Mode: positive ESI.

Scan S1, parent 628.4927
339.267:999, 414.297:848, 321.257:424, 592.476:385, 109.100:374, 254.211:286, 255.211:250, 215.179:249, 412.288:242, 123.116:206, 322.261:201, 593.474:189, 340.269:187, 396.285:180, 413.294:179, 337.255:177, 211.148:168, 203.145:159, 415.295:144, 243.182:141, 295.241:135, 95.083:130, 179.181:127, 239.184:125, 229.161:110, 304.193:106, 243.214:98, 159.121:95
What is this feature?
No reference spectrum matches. Formula: undetermined. Neutral losses: 2 H2O to 592.476. Low-mass fragments fit 123.116 C9H15+. Observed at 7.8 min.

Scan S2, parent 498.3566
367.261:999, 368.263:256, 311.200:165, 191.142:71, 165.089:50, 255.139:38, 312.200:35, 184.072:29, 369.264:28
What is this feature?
Best ion formula, uncertain: C31H48NO4+. Observed at 8.2 min.
Fragment ions: 191.142 = C13H19O+; 311.200 = C21H27O2+; 367.261 = C25H35O2+

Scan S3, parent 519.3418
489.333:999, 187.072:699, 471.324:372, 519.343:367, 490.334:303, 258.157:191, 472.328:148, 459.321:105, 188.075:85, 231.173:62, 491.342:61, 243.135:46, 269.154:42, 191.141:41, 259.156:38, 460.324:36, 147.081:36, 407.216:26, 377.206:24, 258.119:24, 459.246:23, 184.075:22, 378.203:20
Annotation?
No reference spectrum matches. Formula: undetermined. Neutral losses: CH2O to 489.333, C2H4O2 to 459.321. Observed at 8.2 min.

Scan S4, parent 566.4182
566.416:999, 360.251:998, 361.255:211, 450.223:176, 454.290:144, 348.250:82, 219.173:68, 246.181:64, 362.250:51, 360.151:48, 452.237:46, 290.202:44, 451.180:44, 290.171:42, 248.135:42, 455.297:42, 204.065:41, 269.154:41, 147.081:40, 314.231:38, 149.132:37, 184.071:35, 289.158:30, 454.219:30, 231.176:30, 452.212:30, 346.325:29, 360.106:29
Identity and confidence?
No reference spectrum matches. Candidate ion formulas, none certain: C29H61NO7P+, score 0.10. Observed at 8.3 min.

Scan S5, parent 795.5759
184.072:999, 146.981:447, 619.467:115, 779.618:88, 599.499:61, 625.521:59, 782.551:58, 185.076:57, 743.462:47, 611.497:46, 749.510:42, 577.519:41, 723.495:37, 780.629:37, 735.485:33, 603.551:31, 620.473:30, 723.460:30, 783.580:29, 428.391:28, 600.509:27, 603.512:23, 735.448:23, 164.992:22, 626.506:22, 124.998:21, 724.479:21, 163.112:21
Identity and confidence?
Best ion formula, uncertain: C45H81NO8P+. Observed at 9.1 min.

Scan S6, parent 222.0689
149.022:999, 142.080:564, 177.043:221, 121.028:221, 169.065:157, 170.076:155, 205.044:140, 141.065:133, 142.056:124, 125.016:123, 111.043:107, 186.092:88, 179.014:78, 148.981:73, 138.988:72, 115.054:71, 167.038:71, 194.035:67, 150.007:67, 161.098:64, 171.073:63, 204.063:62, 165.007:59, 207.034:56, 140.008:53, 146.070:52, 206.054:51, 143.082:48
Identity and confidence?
Best ion formula, uncertain: C12H13ClNO+. This spectrum alone may not be enough to confirm it. Much of the strong signal is not assigned to this ion. Observed at 13.8 min.

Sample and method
Source given for the study: animalia
Instrument: maXis
Preparation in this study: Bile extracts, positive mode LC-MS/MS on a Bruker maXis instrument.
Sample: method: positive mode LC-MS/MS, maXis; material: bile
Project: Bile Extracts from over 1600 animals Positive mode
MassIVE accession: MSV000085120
